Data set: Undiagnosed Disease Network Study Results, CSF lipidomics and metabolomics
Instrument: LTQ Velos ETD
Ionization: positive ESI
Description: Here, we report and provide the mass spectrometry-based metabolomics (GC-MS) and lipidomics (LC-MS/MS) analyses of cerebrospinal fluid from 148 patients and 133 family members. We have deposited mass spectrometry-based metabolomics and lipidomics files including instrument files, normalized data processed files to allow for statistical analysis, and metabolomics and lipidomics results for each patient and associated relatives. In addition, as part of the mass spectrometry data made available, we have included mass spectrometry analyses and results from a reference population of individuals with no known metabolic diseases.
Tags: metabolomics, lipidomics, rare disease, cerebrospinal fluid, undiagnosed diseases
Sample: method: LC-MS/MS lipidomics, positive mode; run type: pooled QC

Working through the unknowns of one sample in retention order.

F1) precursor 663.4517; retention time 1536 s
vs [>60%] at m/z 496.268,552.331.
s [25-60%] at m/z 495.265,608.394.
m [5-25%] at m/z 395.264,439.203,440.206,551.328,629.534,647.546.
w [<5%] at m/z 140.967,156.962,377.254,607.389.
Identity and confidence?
Likely Tris(2,4-di-tert-butylphenyl)phosphate, CC(C)(C)c1ccc(OP(=O)(Oc2ccc(C(C)(C)C)cc2C(C)(C)C)Oc2ccc(C(C)(C)C)cc2C(C)(C)C)c(C(C)(C)C)c1 (C42H63O4P, [M+H]+).

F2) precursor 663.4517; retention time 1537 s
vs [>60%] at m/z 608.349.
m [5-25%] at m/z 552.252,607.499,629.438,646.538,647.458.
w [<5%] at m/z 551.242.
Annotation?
Composition C42H64O4P+; not identified further. This scan alone may not settle the call. Much of the strong signal is not assigned to this ion.

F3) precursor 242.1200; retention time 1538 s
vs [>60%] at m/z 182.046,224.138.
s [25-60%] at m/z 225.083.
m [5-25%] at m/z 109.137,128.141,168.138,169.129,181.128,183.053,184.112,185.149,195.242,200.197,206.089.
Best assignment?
Ion formula probably C12H20NO2S+. This scan alone may not settle the call. Much of the strong signal is not assigned to this ion.
